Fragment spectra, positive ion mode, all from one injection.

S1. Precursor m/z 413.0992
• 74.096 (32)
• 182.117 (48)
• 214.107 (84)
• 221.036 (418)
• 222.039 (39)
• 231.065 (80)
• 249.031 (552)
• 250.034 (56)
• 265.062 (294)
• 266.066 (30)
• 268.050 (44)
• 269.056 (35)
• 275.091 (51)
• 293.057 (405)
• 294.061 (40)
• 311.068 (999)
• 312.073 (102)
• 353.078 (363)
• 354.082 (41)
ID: Likely formula C19H21ClO8 ([M+H]+, ion C19H22ClO8+). (p = 0.79). Retention 256 s.
Assigned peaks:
- m/z 353.078 C17H18ClO6+
- m/z 311.068 C15H16ClO5+
- m/z 293.057 C15H14ClO4+
- m/z 275.091 C15H15O5+
- m/z 265.062 C14H14ClO3+
- m/z 249.031 C13H10ClO3+
- m/z 231.065 C13H11O4+
- m/z 221.036 C12H10ClO2+

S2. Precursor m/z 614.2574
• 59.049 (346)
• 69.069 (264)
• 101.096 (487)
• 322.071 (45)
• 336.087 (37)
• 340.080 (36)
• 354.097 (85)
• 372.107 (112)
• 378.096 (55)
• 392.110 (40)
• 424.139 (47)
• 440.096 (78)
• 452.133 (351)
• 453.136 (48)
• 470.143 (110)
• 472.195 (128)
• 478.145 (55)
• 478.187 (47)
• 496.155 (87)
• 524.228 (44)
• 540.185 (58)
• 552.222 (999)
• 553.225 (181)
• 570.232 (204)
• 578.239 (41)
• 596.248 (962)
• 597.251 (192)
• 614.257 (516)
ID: Mass differences fit H2O to 596.248. By mass alone: 101.096 C6H13O+, 69.069 C5H9+, 59.049 C3H7O+. Tentative formulas, best first: C30H41NNaO11+, score 0.14. Retention 258 s.

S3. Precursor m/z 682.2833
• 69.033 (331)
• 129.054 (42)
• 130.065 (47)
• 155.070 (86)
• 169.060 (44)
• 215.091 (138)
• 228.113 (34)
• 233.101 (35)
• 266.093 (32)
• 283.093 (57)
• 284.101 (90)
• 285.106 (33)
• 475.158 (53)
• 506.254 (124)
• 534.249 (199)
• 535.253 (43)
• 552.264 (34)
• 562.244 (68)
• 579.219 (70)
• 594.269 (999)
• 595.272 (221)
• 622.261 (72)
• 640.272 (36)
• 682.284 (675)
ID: Mass differences fit C6H8O6 to 506.254. By mass alone: 155.070 C8H11O3+. Retention 258 s.

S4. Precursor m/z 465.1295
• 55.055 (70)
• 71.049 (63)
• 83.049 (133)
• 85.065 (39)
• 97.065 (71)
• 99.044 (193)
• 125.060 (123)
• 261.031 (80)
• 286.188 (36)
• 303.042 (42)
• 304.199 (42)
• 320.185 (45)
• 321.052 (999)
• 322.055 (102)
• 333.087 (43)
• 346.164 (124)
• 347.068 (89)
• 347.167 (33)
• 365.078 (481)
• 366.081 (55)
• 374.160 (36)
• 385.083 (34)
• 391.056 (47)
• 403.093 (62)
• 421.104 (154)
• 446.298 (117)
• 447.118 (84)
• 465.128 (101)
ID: By mass alone: 125.060 C7H9O2+, 99.044 C5H7O2+, 97.065 C6H9O+, 83.049 C5H7O+, 71.049 C4H7O+. Tentative formulas, best first: C19H26N2NaO8S+, score 0.18. Retention 261 s.

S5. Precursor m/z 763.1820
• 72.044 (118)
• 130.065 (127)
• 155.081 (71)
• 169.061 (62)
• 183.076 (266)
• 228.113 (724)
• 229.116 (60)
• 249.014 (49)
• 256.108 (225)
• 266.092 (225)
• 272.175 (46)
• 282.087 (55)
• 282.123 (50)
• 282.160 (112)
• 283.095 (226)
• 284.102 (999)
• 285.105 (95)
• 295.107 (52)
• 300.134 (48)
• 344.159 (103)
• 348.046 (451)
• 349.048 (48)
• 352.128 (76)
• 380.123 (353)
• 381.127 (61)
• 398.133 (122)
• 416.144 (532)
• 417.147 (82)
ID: By mass alone: 169.061 C7H9N2O3+, 155.081 C7H11N2O2+, 130.065 C9H8N+, 72.044 C3H6NO+. Retention 265 s.

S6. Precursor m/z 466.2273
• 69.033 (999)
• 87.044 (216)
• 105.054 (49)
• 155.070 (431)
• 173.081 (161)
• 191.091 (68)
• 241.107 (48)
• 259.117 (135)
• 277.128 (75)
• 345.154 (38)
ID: Tentatively CC(O)CC(=O)OC(C)CC(=O)OC(C)CC(=O)OC(C)CC(=O)OC(C)CC(=O)O (C20H32O11, [M+NH4]+). (p = 0.68). Retention 268 s.
Assigned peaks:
- m/z 277.128 C12H21O7+
- m/z 259.117 C12H19O6+
- m/z 241.107 C12H17O5+
- m/z 191.091 C8H15O5+
- m/z 173.081 C8H13O4+
- m/z 155.070 C8H11O3+
- m/z 105.054 C4H9O3+
- m/z 87.044 C4H7O2+
- m/z 69.033 C4H5O+
Possible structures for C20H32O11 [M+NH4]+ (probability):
- CC(O)CC(=O)OC(C)CC(=O)OC(C)CC(=O)OC(C)CC(=O)OC(C)CC(=O)O: 0.68
- something else: 0.32

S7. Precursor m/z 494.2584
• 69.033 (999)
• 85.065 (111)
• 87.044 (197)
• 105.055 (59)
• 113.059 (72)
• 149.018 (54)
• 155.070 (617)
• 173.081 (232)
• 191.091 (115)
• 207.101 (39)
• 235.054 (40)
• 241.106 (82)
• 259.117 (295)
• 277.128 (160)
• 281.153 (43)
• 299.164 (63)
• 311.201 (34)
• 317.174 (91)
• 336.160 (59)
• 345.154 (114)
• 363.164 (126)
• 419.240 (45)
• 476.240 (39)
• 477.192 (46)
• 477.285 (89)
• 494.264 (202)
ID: Likely formula C22H36O11 ([M+NH4]+, ion C22H40NO11+). (p = 0.88). Retention 269 s.
Assigned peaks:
- m/z 494.264 C22H40NO11+ (precursor)
- m/z 363.164 C16H27O9+
- m/z 345.154 C16H25O8+
- m/z 317.174 C19H25O4+
- m/z 299.164 C19H23O3+
- m/z 277.128 C12H21O7+
- m/z 259.117 C12H19O6+
- m/z 241.106 C12H17O5+
- m/z 191.091 C8H15O5+
- m/z 173.081 C8H13O4+
- m/z 155.070 C8H11O3+
- m/z 113.059 C6H9O2+
- m/z 105.055 C4H9O3+
- m/z 87.044 C4H7O2+
- m/z 85.065 C5H9O+
- m/z 69.033 C4H5O+
Possible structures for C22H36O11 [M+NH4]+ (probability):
- CCOC(=O)CC(C)OC(=O)CC(C)OC(=O)CC(C)OC(=O)CC(C)OC(=O)CC(C)O (in silico): 0.22
- something else: 0.78

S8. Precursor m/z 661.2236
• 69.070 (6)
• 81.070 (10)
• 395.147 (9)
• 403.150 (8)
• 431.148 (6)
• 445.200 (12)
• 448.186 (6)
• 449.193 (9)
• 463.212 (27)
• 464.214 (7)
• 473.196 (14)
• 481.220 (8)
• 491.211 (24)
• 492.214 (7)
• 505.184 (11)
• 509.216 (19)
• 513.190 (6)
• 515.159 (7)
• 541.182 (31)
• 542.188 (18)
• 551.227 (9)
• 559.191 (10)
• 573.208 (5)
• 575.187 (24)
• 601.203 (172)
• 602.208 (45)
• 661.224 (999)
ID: Tentatively Cochliodone A, CC(=O)OC1(C)C(=O)C2=COC3(CCCC(C)O3)CC2=C(C2=C3CC4(CCCC(C)O4)OC=C3C(=O)C(C)(OC(C)=O)C2=O)C1=O (C34H38O12, [M+Na]+). (p = 0.55). Retention 269 s.
Assigned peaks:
- m/z 661.224 C34H38NaO12+ (precursor)
- m/z 601.203 C32H34NaO10+
- m/z 575.187 C30H32NaO10+
- m/z 559.191 C30H32NaO9+
- m/z 551.227 C31H35O9+
- m/z 542.188 C30H31NaO8+•
- m/z 541.182 C30H30NaO8+
- m/z 509.216 C29H33O8+
- m/z 473.196 C29H29O6+
- m/z 463.212 C28H31O6+
- m/z 445.200 C28H29O5+
- m/z 403.150 C23H24NaO5+
- m/z 81.070 C6H9+
Possible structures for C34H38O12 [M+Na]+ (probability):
- Cochliodone A, CC(=O)OC1(C)C(=O)C2=COC3(CCCC(C)O3)CC2=C(C2=C3CC4(CCCC(C)O4)OC=C3C(=O)C(C)(OC(C)=O)C2=O)C1=O: 0.55
- Cochliodone H, CC(=O)OC1(C)C(=O)C2=COC(CCCC(C)O)=CC2=C(C2=C3CC4(CCCC(C)O4)OC=C3C(=O)C(C)(OC(C)=O)C2=O)C1=O: 0.03
- something else: 0.42

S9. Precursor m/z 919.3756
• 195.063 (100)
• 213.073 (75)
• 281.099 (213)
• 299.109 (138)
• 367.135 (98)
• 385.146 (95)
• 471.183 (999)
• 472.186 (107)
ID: Likely CC(O)CC(=O)OC(C)CC(=O)OC(C)CC(=O)OC(C)CC(=O)OC(C)CC(=O)O (C20H32O11, [2M+Na]+). Likely class: Carboxylic acids and derivatives. This ion alone may not settle the call. (p = 0.71). Retention 269 s.
Assigned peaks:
- m/z 471.183 C20H32NaO11+
- m/z 385.146 C16H26NaO9+
- m/z 367.135 C16H24NaO8+
- m/z 299.109 C12H20NaO7+
- m/z 281.099 C12H18NaO6+
- m/z 213.073 C8H14NaO5+
- m/z 195.063 C8H12NaO4+

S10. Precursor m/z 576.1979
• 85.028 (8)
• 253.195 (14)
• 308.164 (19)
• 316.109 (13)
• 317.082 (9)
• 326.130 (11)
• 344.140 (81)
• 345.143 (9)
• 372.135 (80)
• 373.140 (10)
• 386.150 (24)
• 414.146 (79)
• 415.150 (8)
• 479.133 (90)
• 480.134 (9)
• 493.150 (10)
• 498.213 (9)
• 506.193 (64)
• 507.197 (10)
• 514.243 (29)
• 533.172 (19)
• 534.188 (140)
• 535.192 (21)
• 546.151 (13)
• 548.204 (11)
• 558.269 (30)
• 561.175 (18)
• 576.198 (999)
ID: Mass differences fit C2H2O to 534.188, C6H10O5 to 414.146. By mass alone: 85.028 C4H5O2+. Tentative formulas, best first: C33H31NNaO7+, score 0.10. Retention 270 s.

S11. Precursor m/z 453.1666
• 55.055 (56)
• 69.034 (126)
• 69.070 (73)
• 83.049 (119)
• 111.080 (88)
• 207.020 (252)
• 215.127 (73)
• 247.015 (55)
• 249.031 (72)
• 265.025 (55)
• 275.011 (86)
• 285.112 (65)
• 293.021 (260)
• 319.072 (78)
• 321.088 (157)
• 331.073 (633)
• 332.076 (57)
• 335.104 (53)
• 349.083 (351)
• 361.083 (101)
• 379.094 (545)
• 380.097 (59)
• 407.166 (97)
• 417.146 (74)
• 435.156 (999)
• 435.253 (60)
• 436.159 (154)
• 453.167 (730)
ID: Mass differences fit H2O to 435.156. By mass alone: 111.080 C7H11O+, 83.049 C5H7O+, 69.070 C5H9+, 69.034 C4H5O+, 55.055 C4H7+. Retention 270 s.

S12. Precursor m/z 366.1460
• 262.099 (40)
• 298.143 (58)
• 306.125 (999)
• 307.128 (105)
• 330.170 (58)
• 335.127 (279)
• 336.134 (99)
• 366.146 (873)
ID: Likely formula C19H24ClNO4 ([M+H]+, ion C19H25ClNO4+). (p = 0.87). Retention 272 s.
Assigned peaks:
- m/z 366.146 C19H25ClNO4+ (precursor)
- m/z 335.127 C18H22ClNO3+•
- m/z 330.170 C19H24NO4+
- m/z 306.125 C17H21ClNO2+
- m/z 298.143 C18H20NO3+

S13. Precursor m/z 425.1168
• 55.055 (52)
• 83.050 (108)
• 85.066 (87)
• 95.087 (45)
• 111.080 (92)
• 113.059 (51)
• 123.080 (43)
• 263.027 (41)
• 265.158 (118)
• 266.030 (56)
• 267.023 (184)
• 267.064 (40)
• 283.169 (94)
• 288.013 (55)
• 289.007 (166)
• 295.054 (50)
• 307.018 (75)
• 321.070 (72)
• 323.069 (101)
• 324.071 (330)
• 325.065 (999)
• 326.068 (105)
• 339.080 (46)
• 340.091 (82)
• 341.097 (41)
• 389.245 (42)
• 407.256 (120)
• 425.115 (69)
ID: By mass alone: 113.059 C6H9O2+, 111.080 C7H11O+. Retention 276 s.

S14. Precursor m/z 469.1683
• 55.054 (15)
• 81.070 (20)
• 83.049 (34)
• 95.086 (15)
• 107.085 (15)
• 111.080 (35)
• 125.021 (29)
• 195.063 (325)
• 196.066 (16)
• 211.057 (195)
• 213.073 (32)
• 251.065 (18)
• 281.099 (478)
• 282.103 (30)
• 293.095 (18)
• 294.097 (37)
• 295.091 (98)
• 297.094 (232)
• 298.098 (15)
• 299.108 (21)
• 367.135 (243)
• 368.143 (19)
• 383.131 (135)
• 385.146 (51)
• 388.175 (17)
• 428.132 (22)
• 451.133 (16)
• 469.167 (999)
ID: Best ion formula, uncertain: C20H30NaO11+. (p = 0.62). Retention 280 s.
Assigned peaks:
- m/z 469.167 C20H30NaO11+ (precursor)
- m/z 385.146 C16H26NaO9+
- m/z 383.131 C16H24NaO9+
- m/z 367.135 C16H24NaO8+
- m/z 297.094 C12H18NaO7+
- m/z 281.099 C12H18NaO6+
- m/z 213.073 C8H14NaO5+
- m/z 211.057 C8H12NaO5+
- m/z 195.063 C8H12NaO4+
- m/z 125.021 C4H6NaO3+
- m/z 111.080 C7H11O+
- m/z 83.049 C5H7O+
- m/z 81.070 C6H9+

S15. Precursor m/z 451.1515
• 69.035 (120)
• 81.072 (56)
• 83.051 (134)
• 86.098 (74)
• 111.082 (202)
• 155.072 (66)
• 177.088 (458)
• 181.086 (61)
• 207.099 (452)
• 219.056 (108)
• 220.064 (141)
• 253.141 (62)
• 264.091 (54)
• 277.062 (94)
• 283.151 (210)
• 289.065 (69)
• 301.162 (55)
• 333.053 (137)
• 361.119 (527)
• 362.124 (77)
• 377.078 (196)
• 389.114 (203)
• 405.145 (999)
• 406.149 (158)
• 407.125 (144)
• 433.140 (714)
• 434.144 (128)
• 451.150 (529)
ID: Likely formula C23H27ClO7 ([M+H]+, ion C23H28ClO7+). (p = 0.78). Retention 284 s.
Assigned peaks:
- m/z 451.150 C23H28ClO7+ (precursor)
- m/z 433.140 C23H26ClO6+
- m/z 407.125 C21H24ClO6+
- m/z 405.145 C22H26ClO5+
- m/z 389.114 C21H22ClO5+
- m/z 377.078 C19H18ClO6+
- m/z 361.119 C20H22ClO4+
- m/z 333.053 C17H14ClO5+
- m/z 277.062 C15H14ClO3+
- m/z 220.064 C13H13ClO+•
- m/z 219.056 C13H12ClO+
- m/z 181.086 C10H13O3+

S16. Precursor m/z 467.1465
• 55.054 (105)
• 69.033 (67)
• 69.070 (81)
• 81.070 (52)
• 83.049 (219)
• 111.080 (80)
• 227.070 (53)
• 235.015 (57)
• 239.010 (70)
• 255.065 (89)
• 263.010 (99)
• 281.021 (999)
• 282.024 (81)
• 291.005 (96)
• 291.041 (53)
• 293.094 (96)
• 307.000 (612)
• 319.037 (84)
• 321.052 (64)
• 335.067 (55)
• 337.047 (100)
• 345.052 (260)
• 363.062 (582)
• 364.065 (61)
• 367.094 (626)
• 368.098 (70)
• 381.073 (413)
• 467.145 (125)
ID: By mass alone: 111.080 C7H11O+, 83.049 C5H7O+, 81.070 C6H9+, 69.070 C5H9+, 69.033 C4H5O+, 55.054 C4H7+. Retention 285 s.

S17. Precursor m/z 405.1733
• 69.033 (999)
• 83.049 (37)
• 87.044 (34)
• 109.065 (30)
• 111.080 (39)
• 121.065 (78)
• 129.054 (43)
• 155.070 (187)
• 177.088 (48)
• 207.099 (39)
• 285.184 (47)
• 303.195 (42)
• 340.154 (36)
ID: Likely formula C18H28O10 ([M+H]+, ion C18H29O10+). This ion alone may not settle the call. (p = 0.74). Retention 286 s.
Assigned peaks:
- m/z 155.070 C8H11O3+
- m/z 129.054 C6H9O3+
- m/z 121.065 C8H9O+
- m/z 69.033 C4H5O+

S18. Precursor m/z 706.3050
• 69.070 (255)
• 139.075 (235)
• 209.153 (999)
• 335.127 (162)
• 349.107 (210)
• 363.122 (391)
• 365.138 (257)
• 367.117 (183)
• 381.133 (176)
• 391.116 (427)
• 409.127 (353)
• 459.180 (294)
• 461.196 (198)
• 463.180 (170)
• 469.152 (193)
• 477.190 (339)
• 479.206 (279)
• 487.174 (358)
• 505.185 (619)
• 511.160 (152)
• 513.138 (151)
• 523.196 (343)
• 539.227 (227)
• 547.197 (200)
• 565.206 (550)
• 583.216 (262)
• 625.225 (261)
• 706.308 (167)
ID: By mass alone: 69.070 C5H9+. Retention 287 s.

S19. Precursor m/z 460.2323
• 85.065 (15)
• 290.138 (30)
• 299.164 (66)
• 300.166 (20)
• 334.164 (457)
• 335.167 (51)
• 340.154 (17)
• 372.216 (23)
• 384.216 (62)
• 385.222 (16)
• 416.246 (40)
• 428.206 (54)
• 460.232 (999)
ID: Mass differences fit CH4O to 428.206. Tentative formulas, best first: C25H34NO7+, score 0.45. Retention 288 s.

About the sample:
Source: Alternaria
Mass spectrometer: Q Exactive
Sample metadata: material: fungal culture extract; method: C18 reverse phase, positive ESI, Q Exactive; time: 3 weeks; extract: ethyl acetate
Project: Chemical and Genetic Fungal Diversity
Tags: LCMS, ALTERNARIA
MassIVE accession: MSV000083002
